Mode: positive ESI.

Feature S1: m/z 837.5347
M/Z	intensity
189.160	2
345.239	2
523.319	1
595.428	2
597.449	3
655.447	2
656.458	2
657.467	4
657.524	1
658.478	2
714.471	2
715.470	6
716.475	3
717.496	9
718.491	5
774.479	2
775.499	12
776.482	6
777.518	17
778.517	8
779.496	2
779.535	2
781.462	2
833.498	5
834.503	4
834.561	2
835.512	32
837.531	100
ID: Precursor loses C2H4O2 to 777.518, C6H12O6 to 657.467. Formula: undetermined. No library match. RT 727 s.

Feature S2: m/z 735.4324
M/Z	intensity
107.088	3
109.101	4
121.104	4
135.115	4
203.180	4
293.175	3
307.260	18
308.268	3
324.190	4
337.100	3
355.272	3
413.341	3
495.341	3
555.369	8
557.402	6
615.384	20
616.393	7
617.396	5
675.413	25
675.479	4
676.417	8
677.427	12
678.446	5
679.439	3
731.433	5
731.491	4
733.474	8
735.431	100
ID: Precursor loses C2H4O2 to 675.413, C6H12O6 to 555.369. Ranked ion formulas (unconfirmed): C40H63O12+, score 0.16. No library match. RT 729 s.

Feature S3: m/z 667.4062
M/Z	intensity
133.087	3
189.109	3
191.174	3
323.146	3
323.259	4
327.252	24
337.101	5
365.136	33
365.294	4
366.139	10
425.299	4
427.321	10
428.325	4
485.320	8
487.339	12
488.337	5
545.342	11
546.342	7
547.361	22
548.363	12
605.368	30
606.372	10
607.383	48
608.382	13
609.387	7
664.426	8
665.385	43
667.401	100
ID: Precursor loses C2H4O2 to 607.383, C6H12O6 to 487.339. Formula: undetermined. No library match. RT 685 s.

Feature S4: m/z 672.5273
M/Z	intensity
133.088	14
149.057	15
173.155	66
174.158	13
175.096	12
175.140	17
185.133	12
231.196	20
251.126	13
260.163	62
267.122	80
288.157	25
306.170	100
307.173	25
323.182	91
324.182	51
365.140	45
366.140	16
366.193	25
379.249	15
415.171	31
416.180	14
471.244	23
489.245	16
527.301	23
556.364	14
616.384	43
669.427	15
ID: Ranked ion formulas (unconfirmed): C38H75NO6P+, score 0.16. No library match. RT 711 s.

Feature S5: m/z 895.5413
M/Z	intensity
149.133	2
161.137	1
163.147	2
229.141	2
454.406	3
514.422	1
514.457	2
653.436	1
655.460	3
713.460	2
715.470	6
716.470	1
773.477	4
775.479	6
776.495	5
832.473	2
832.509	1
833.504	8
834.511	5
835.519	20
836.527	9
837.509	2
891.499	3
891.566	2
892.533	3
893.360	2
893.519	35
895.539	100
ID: Precursor loses C2H4O2 to 835.519, C6H12O6 to 715.470. Formula: undetermined. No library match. RT 707 s.

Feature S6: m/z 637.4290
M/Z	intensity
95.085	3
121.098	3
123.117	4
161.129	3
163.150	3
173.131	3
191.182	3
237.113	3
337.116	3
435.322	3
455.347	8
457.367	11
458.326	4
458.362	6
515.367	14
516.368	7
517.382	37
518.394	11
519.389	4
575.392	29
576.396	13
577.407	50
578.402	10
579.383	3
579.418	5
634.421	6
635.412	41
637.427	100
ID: Ion formula probably C34H62NaO9+. (p = 0.69). RT 728 s.
Peaks: 95.085 C7H11+; 123.117 C9H15+; 163.150 C12H19+; 237.113 C13H17O4+; 455.347 C28H48NaO3+; 457.367 C28H50NaO3+; 517.382 C30H54NaO5+; 577.407 C32H58NaO7+; 579.418 C32H60NaO7+; 637.427 precursor

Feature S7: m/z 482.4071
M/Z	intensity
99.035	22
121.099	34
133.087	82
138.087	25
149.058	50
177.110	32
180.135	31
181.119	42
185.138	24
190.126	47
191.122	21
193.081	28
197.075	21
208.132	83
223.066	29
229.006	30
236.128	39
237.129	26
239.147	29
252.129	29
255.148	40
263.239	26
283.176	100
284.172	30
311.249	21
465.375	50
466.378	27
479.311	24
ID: Formula: undetermined. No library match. RT 717 s.

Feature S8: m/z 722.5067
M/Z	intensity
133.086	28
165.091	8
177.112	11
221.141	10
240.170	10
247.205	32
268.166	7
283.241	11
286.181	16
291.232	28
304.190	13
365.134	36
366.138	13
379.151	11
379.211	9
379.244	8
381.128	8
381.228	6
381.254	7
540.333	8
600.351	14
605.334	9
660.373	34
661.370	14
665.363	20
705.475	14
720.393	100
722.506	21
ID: Ion formula probably C37H72NO12+. A better scan would help confirm this. RT 688 s.

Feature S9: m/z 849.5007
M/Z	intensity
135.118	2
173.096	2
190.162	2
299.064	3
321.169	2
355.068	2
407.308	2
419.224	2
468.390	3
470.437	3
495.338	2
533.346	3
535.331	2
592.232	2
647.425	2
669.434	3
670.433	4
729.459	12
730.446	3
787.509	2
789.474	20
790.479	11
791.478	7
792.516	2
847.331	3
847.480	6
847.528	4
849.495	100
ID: Precursor loses C2H4O2 to 789.474, C6H12O6 to 669.434. Small ions: 135.118 C10H15+. Formula: undetermined. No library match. RT 729 s.

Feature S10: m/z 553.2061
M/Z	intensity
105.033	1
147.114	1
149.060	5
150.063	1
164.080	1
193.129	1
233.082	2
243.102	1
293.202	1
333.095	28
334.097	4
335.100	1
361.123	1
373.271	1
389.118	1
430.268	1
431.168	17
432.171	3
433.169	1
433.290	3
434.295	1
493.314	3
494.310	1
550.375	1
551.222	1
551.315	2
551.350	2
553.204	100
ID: Ion C28H34NaO10+, likely [M+Na]+ of C28H34O10; structure open. (p = 0.71). RT 663 s.
Candidates for C28H34O10 [M+Na]+, with the chance of each: bis[2-(2-benzoyloxyethoxy)ethyl] hexanedioate, O=C(CCCCC(=O)OCCOCCOC(=O)c1ccccc1)OCCOCCOC(=O)c1ccccc1 (7%); O=C(CCC(=O)OCCOCCOC(=O)c1ccccc1)OCCCOCCCOC(=O)c1ccccc1 (in silico) (4%); not listed (89%)
Peaks: 149.060 C9H9O2+; 233.082 C13H13O4+; 553.204 precursor

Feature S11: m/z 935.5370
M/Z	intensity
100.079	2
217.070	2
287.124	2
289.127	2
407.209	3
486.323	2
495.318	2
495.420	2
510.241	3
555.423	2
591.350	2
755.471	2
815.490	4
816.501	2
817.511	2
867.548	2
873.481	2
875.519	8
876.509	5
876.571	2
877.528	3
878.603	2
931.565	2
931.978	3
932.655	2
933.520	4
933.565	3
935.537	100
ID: Precursor loses C2H4O2 to 875.519, C6H12O6 to 755.471. Formula: undetermined. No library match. RT 729 s.

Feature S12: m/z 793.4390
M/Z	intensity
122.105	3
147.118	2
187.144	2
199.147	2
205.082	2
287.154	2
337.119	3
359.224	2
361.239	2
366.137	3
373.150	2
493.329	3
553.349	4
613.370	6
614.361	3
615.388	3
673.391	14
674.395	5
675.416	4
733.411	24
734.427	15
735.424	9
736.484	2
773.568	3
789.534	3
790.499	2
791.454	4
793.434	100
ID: Precursor loses C2H4O2 to 733.411, C6H12O6 to 613.370. Formula: undetermined. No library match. RT 703 s.

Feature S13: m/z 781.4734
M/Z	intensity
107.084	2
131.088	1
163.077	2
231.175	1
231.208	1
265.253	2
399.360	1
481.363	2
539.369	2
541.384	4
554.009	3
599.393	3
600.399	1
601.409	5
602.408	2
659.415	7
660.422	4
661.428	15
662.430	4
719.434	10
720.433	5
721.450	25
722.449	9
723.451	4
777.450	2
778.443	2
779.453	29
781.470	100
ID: Precursor loses C2H4O2 to 721.450, C6H12O6 to 601.409. Formula: undetermined. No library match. RT 699 s.

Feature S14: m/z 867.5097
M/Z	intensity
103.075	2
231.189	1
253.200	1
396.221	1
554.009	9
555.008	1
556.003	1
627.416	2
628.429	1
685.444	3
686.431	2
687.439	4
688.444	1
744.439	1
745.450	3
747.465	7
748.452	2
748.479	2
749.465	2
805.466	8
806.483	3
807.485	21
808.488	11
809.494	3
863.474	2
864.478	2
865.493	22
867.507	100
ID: Precursor loses C2H4O2 to 807.485, C6H12O6 to 687.439. Formula: undetermined. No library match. RT 700 s.

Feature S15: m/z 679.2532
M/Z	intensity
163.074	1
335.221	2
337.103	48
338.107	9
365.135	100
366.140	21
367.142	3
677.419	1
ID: Ranked ion formulas (unconfirmed): C40H39O10+, score 0.13. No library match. RT 671 s.

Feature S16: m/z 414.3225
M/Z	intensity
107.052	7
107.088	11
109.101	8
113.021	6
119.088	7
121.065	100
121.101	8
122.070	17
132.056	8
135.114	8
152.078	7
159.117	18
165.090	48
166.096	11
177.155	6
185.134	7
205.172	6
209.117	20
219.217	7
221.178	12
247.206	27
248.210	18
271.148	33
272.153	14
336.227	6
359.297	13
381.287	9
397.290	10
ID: Ion formula probably C23H44NO5+. A better scan would help confirm this. (p = 0.83). RT 697 s.
Peaks: 109.101 C8H13+; 113.021 C5H5O3+; 121.065 C8H9O+; 121.101 C9H13+; 159.117 C12H15+; 165.090 C10H13O2+; 185.134 C14H17+; 209.117 C12H17O3+

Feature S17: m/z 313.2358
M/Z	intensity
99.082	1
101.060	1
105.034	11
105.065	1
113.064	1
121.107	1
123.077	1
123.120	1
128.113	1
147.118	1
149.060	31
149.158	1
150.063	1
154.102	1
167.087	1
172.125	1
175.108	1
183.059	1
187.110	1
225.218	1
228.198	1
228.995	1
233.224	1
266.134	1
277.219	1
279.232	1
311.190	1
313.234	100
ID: Ion formula probably C18H33O4+. The call may need more than this one scan. (p = 0.59). RT 669 s.
Peaks: 105.034 C7H5O+; 149.060 C9H9O2+; 313.234 precursor

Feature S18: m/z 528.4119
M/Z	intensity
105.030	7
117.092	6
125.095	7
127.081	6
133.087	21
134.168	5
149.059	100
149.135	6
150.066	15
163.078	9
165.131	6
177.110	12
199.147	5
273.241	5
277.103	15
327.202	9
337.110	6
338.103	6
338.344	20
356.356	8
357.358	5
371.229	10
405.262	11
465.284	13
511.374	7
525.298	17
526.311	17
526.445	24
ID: Ion C26H58NO9+, likely [M+NH4]+ of C26H54O9; structure open. (p = 0.71). RT 661 s.
Candidates for C26H54O9 [M+NH4]+, with the chance of each: CCCCCCCCCCOCCOCCOCCOCCOCCOCCOCCOCCO (45%); not listed (55%)
Peaks: 117.092 C6H13O2+; 125.095 C8H13O+; 133.087 C6H13O3+; 149.059 C9H9O2+; 177.110 C8H17O4+; 199.147 C15H19+; 273.241 C16H33O3+; 327.202 C14H31O8+; 371.229 C16H35O9+

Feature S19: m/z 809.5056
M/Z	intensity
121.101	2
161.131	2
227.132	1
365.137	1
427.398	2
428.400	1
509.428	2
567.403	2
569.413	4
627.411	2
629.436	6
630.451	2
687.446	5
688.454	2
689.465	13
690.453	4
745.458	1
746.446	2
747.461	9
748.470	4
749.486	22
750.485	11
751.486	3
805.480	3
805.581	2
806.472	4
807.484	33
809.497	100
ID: Precursor loses C2H4O2 to 749.486, C6H12O6 to 629.436. Formula: undetermined. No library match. RT 711 s.

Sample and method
Organism listed for the study: Colostethus panamansis
Instrument: maXis
Medium: R2A broth
Setting: dorsal skin
Extract: ethyl acetate
Title: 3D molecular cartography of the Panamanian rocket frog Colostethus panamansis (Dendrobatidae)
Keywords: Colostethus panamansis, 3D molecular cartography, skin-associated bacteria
